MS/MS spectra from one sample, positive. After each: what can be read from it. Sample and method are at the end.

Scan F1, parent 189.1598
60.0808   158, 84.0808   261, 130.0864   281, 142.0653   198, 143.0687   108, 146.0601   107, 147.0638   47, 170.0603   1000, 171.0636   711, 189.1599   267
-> Composition C9H21N2O2+; not identified further. Some main peaks are unassigned, so the spectrum may be mixed. The spectrum may be mixed. RT 2.5 min. Energy setting: 30.

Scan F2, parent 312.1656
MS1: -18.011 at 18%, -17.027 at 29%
70.0653   81, 73.0282   44 [C3H5O2+], 84.0809   58, 86.0965   52, 99.0441   1000 [C5H7O2+], 105.0337   172 [C7H5O+], 106.0369   53, 110.0710   58, 130.0866   69, 156.0769   51, 169.0769   33, 205.1072   244 [C9H17O5+], 241.1557   57, 267.0166   45
-> Ion formula probably C12H26NO8+. The call may need more than this one scan. Estimated probability 0.75. RT 2.5 min. Energy setting: 30.
Candidates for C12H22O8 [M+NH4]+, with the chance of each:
  0.11 O=COCCOCCOCCOCCOCCOC=O (in silico)
  0.89 none of these

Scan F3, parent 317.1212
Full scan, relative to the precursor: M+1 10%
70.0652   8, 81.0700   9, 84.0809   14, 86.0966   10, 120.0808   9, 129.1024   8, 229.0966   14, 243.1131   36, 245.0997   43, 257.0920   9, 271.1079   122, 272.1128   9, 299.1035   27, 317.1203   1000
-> Low-mass fragments fit 129.1024 C6H13N2O+, 120.0808 C8H10N+, 86.0966 C5H12N+, 84.0809 C5H10N+, 81.0700 C6H9+, 70.0652 C4H8N+. Formula: undetermined. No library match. RT 2.5 min. Energy setting: 30.

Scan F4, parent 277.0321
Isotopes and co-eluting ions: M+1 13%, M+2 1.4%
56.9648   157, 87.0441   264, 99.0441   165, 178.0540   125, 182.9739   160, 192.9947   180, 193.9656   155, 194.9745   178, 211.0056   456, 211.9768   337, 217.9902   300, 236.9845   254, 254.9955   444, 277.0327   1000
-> Low-mass fragments fit 99.0441 C5H7O2+, 87.0441 C4H7O2+. Formula: undetermined. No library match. RT 2.5 min. Energy setting: 30.

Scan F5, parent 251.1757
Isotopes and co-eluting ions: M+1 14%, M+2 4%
74.0237   64 [C2H4NO2+], 86.0964   1000 [C5H12N+], 88.0394   237 [C3H6NO2+], 91.0542   368 [C7H7+], 116.0342   91, 121.0649   384 [C8H9O+], 132.0809   121 [C9H10N+], 134.0449   493, 136.0620   223, 138.0914   341 [C8H12NO+], 178.0864   66 [C10H12NO2+ loss of C4H11N], 220.1195   113, 234.0768   43, 251.1762   206 [C14H23N2O2+ precursor]
-> Ion C14H23N2O2+, likely [M+H]+ of C14H22N2O2; structure open. Estimated probability 0.86. RT 2.5 min. Energy setting: 30.

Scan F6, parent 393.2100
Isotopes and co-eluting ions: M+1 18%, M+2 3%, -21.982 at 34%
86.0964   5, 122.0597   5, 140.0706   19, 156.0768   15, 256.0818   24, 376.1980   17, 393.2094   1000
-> Low-mass fragments fit 156.0768 C6H10N3O2+, 140.0706 C7H10NO2+, 122.0597 C7H8NO+, 86.0964 C5H12N+. Possible markers: 86.0964 (leucine or isoleucine immonium). Formula: undetermined. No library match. RT 2.5 min. Energy setting: 30.

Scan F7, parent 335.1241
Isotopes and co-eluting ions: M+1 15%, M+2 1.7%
229.0973   153 [C13H13N2O2+], 243.1130   237 [C14H15N2O2+ loss of C2H4O4], 245.0922   182 [C13H13N2O3+ loss of C3H6O3], 257.0923   110 [C14H13N2O3+ loss of C2H6O3], 259.1082   58 [C14H15N2O3+ loss of C2H4O3], 271.1078   1000 [C15H15N2O3+ loss of CH2O2 + H2O], 272.1126   81, 281.0922   98 [C16H13N2O3+ loss of 3 H2O], 287.1029   252 [C15H15N2O4+ loss of CH4O2], 289.1186   119 [C15H17N2O4+ loss of CH2O2], 299.1029   262 [C16H15N2O4+ loss of 2 H2O], 305.1135   88 [C15H17N2O5+ loss of CH2O], 317.1133   229 [C16H17N2O5+ loss of H2O], 335.1239   149 [C16H19N2O6+ precursor]
-> Ion C16H19N2O6+, likely [M+H]+ of C16H18N2O6; structure open. Estimated probability 0.85. RT 2.5 min. Energy setting: 30.

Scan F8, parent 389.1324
87.0444   32, 89.0597   1000 [C4H9O2+], 90.0632   48, 133.0860   657 [C6H13O3+], 134.0896   60, 177.1125   184 [C8H17O4+], 357.1054   76 [C16H18N2NaO6+ loss of CH4O], 371.2280   314, 372.2297   74, 389.1339   39 [C17H22N2NaO7+ precursor]
-> Ion C17H22N2NaO7+, likely [M+Na]+ of C17H22N2O7; structure open. Another ion of the same compound would help confirm this. Estimated probability 0.72. The spectrum may be mixed. RT 2.5 min. Energy setting: 30.

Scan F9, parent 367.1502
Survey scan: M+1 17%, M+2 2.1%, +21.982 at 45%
105.0334   100 [C7H5O+], 136.0757   105 [C8H10NO+], 229.0966   95 [C13H13N2O2+], 243.1128   131 [C14H15N2O2+], 245.0926   92 [C13H13N2O3+], 257.0927   87 [C14H13N2O3+], 271.1080   1000 [C15H15N2O3+ loss of C2H8O4], 281.0929   114 [C16H13N2O3+ loss of CH10O4], 281.1493   89 [C14H21N2O4+ loss of C3H2O3], 287.1026   244 [C15H15N2O4+ loss of C2H8O3], 299.1030   325 [C16H15N2O4+ loss of CH8O3], 305.1136   105 [C15H17N2O5+ loss of C2H6O2], 317.1133   406 [C16H17N2O5+ loss of CH6O2], 335.1245   451 [C16H19N2O6+ loss of CH4O]
-> Ion C17H23N2O7+, likely [M+H]+ of C17H22N2O7; structure open. Estimated probability 0.78. RT 2.5 min. Energy setting: 30.

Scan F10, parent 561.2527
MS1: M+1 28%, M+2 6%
208.0970   12, 335.0952   66 [C11H20NaO10+], 336.0999   5, 503.2106   20 [C21H36NaO12+ loss of C3H6O], 561.2521   1000 [C24H42NaO13+ precursor]
-> Ion C24H42NaO13+, likely [M+Na]+ of C24H42O13; structure open. Another ion of the same compound would help confirm this. Estimated probability 0.79. RT 2.5 min. Energy setting: 30.

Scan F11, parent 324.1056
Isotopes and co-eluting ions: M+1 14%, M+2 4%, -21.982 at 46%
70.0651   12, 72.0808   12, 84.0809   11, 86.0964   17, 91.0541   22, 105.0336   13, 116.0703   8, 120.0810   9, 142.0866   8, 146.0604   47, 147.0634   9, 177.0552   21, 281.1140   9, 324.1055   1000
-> Low-mass fragments fit 142.0866 C7H12NO2+, 120.0810 C8H10N+, 116.0703 C5H10NO2+, 91.0541 C7H7+, 86.0964 C5H12N+, 84.0809 C5H10N+, 72.0808 C4H10N+, 70.0651 C4H8N+. Possible markers: 120.0810 (phenylalanine immonium), 91.0541 (benzyl or tropylium), 86.0964 (leucine or isoleucine immonium). Formula candidates: C13H19NNaO7+ (79% of fragment height). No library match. RT 2.5 min. Energy setting: 30.

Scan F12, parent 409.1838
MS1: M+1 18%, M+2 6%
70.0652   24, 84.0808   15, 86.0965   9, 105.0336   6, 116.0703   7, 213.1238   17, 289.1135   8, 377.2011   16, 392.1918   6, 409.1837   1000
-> Low-mass fragments fit 116.0703 C5H10NO2+, 86.0965 C5H12N+, 84.0808 C5H10N+, 70.0652 C4H8N+. Possible markers: 86.0965 (leucine or isoleucine immonium), 84.0808 (lysine or pipecolate immonium), 70.0652 (proline immonium). Formula: undetermined. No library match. RT 2.5 min. Energy setting: 30.

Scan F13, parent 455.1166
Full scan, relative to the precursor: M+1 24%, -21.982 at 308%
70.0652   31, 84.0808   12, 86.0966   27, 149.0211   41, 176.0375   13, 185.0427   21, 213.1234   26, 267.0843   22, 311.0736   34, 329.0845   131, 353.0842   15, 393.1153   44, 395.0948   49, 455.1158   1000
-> Mass differences fit C2H4O2 to 395.0948. Low-mass fragments fit 86.0966 C5H12N+, 84.0808 C5H10N+, 70.0652 C4H8N+. Possible markers: 86.0966 (leucine or isoleucine immonium), 70.0652 (proline immonium). Formula: undetermined. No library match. RT 2.5 min. Energy setting: 30.

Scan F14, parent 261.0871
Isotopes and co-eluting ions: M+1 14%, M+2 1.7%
74.0238   48 [C2H4NO2+], 145.0762   201 [C9H9N2+], 170.0602   363 [C11H8NO+ loss of C2H5NO3], 188.0707   1000 [C11H10NO2+ loss of C2H3NO2], 189.0742   63
-> [M+H]+ of C13H12N2O4, probably O=C(O)C1Cc2c([nH]c3ccccc23)C(C(=O)O)N1. Estimated probability 0.72. RT 2.5 min. Energy setting: 30.
Candidates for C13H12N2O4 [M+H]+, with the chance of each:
  0.72 O=C(O)C1Cc2c([nH]c3ccccc23)C(C(=O)O)N1
  0.28 none of these

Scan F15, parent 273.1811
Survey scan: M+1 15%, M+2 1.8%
86.0964   22 [C5H12N+], 127.0002   22, 142.0625   22, 182.1544   15 [C11H20NO+ loss of C2H5NO3], 188.0682   18, 193.1218   26 [C12H17O2+ loss of CH8N2O2], 210.1496   31 [C12H20NO2+ loss of CH5NO2], 211.1305   32, 219.1499   68 [C13H19N2O+ loss of 3 H2O], 230.0790   120, 237.1606   43 [C13H21N2O2+ loss of 2 H2O], 255.1133   18, 255.1705   155 [C13H23N2O3+ loss of H2O], 273.1812   1000 [C13H25N2O4+ precursor]
-> Ion formula probably C13H25N2O4+. The call may need more than this one scan. Estimated probability 0.66. RT 2.5 min. Energy setting: 30.

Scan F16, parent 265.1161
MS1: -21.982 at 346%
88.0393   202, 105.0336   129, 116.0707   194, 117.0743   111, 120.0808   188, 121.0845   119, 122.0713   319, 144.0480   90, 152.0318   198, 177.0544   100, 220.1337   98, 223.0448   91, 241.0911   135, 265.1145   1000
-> Composition C11H18N2NaO4+; not identified further. Another ion of the same compound would help confirm this. RT 2.6 min. Energy setting: 30.

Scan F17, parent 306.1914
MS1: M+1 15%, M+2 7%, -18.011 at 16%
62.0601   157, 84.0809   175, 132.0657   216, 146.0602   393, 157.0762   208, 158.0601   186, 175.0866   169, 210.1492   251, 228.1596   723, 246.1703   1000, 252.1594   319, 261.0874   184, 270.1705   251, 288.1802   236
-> Mass differences fit H2O to 288.1802, 2 H2O to 270.1705, 3 H2O to 252.1594, C2H4O2 to 246.1703. Formula candidates: C14H28NO6+ (77% of fragment height). Top candidate: [M+H]+ of C14H27NO6. If C14H28NO6+: fragments: 288.1802 C14H26NO5+, 270.1705 C14H24NO4+, 252.1594 C14H22NO3+, 246.1703 C12H24NO4+, 228.1596 C12H22NO3+, 210.1492 C12H20NO2+, 158.0601 C10H8NO+, 146.0602 C9H8NO+, 132.0657 C5H10NO3+, 84.0809 C5H10N+, 62.0601 C2H8NO+. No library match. RT 2.6 min. Energy setting: 30.

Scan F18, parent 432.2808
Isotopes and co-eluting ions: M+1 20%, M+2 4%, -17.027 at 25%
87.0440   47 [C4H7O2+], 89.0597   1000 [C4H9O2+ (piece *CCOCCO)], 133.0860   682 [C6H13O3+ (piece *CCOCCOCCO)], 177.1122   207 [C8H17O4+ (piece *CCOCCOCCOCCO)], 221.1387   43 [C10H21O5+ (piece *CCOCCOCCOCCOCCO)], 415.2542   297 [C18H39O10+ loss of NH3]
-> [M+NH4]+ of C18H38O10, probably Nonaethylene glycol, OCCOCCOCCOCCOCCOCCOCCOCCOCCO. Estimated probability 0.88. RT 2.6 min. Energy setting: 30.
Candidates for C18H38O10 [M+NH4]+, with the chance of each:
  0.88 Nonaethylene glycol, OCCOCCOCCOCCOCCOCCOCCOCCOCCO
  0.12 none of these

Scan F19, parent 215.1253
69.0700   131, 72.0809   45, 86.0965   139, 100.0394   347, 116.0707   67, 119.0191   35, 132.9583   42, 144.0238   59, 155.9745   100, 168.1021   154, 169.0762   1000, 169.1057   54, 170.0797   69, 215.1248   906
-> Low-mass fragments fit 168.1021 C9H14NO2+, 86.0965 C5H12N+. Formula: undetermined. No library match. The spectrum may be mixed. RT 2.6 min. Energy setting: 30.

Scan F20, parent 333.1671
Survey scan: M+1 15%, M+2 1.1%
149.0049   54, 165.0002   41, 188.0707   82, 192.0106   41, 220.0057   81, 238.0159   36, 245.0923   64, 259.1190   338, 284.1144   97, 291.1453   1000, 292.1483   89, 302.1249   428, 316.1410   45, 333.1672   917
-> Mass differences fit CH5N to 302.1249. Formula: undetermined. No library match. RT 2.6 min. Energy setting: 30.

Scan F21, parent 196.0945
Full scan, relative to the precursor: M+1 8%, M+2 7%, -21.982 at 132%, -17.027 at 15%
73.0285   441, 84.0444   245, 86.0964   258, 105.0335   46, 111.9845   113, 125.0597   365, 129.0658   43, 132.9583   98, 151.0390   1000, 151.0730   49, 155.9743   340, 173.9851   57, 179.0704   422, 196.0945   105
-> Composition C8H15NNaO3+; not identified further. Another ion of the same compound would help confirm this. RT 2.6 min. Energy setting: 30.

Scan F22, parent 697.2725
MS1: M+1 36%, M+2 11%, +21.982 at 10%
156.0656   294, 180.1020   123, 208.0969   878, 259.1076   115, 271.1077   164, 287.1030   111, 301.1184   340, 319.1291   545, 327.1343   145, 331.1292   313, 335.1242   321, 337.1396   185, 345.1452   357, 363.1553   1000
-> Low-mass fragments fit 156.0656 C7H10NO3+. Formula: undetermined. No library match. RT 2.6 min. Energy setting: 30.

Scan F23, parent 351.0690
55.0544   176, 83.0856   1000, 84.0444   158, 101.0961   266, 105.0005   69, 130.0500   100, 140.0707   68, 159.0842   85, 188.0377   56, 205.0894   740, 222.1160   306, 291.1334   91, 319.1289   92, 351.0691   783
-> Low-mass fragments fit 140.0707 C7H10NO2+, 130.0500 C5H8NO3+, 101.0961 C6H13O+, 84.0444 C4H6NO+, 83.0856 C6H11+, 55.0544 C4H7+. Possible markers: 84.0444 (glutamate or glutamine fragment). Formula: undetermined. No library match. The spectrum may be mixed. RT 2.6 min. Energy setting: 30.

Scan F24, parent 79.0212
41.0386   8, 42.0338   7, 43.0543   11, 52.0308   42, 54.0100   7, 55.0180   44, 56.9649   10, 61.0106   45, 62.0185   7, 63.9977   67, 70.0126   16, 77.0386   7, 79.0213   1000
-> Composition C2H7OS+; not identified further. A better scan would help confirm this. The spectrum may be mixed. RT 2.6 min. Energy setting: 30.

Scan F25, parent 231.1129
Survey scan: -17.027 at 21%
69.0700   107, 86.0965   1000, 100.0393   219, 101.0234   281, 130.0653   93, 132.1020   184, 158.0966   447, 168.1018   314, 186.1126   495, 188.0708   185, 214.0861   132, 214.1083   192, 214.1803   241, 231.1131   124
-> Mass differences fit NH3 to 214.0861. Low-mass fragments fit 158.0966 C11H12N+, 130.0653 C9H8N+, 100.0393 C4H6NO2+, 69.0700 C5H9+. Formula: undetermined. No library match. RT 2.6 min. Energy setting: 30.

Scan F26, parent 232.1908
69.0700   107 [C5H9+], 86.0964   1000 [C5H12N+], 95.0856   46 [C7H11+], 100.0394   223 [C4H6NO2+], 101.0233   306 [C4H5O3+], 132.1020   201 [C6H14NO2+], 158.0964   60, 161.1327   67 [C12H17+ loss of H9NO3], 168.1020   318, 186.1126   518, 196.1699   51 [C12H22NO+ loss of 2 H2O], 214.1080   189, 214.1803   343 [C12H24NO2+ loss of H2O], 232.1909   176 [C12H26NO3+ precursor]
-> Ion C12H26NO3+, likely [M+H]+ of C12H25NO3; structure open. Estimated probability 0.77. The spectrum may be mixed. RT 2.7 min. Energy setting: 30.

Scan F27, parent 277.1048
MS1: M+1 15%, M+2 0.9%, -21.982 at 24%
56.9647   6, 178.0539   6, 202.0601   40 [C10H11NaO3+•], 277.1047   1000 [C13H18NaO5+ precursor]
-> Ion C13H18NaO5+, likely [M+Na]+ of C13H18O5; structure open. Another ion of the same compound would help confirm this. Estimated probability 0.89. RT 2.7 min. Energy setting: 30.

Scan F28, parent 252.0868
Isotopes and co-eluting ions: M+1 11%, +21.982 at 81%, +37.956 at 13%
120.0809   746 [C8H10N+ phenylalanine immonium], 121.0844   36, 136.0619   60, 146.0602   137 [C9H8NO+], 152.0568   76, 166.0866   38, 188.0709   344 [C11H10NO2+ loss of CH2O2 + H2O], 206.0814   1000 [C11H12NO3+ loss of CH2O2], 207.0846   67
-> [M+H]+ of C12H13NO5, probably n-carboxyacetyl-d-phenylalanine, O=C(O)CC(=O)NC(Cc1ccccc1)C(=O)O. Likely class: Carboxylic acids and derivatives. Estimated probability 0.74. RT 2.7 min. Energy setting: 30.
Candidates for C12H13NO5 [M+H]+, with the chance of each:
  0.74 n-carboxyacetyl-d-phenylalanine, O=C(O)CC(=O)NC(Cc1ccccc1)C(=O)O
  0.26 none of these

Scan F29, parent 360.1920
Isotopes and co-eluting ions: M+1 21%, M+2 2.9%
70.0652   1000 [C4H8N+], 116.0706   167 [C5H10NO2+], 120.0809   310 [C8H10N+], 213.1236   879 [C10H17N2O3+], 214.1269   47, 217.1337   469 [C13H17N2O+], 245.1287   402 [C14H17N2O2+], 360.1946   197 [C19H26N3O4+ precursor]
-> Likely Phe-Pro-Pro, NC(Cc1ccccc1)C(=O)N1CCCC1C(=O)N1CCCC1C(=O)O or a close isomer (C19H25N3O4, [M+H]+). Likely class: Polypeptides. Estimated probability 0.75. RT 2.7 min. Energy setting: 30.
Candidates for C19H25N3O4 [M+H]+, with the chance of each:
  0.75 Phe-Pro-Pro, NC(Cc1ccccc1)C(=O)N1CCCC1C(=O)N1CCCC1C(=O)O
  0.25 none of these

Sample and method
Organism or sample type: Medicago sativa (alfalfa silage)
Instrument: Thermo Orbitrap Exploris 120
Treatment: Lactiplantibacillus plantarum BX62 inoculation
Material: alfalfa silage
Method: positive mode
This injection: sample source: BX62 Silage; factor: BX62 inoculation; chromatography: Reversed phase; Phenomenex Kinetex HILIC (50 x 2.1 mm, 2.6 μm)
Project: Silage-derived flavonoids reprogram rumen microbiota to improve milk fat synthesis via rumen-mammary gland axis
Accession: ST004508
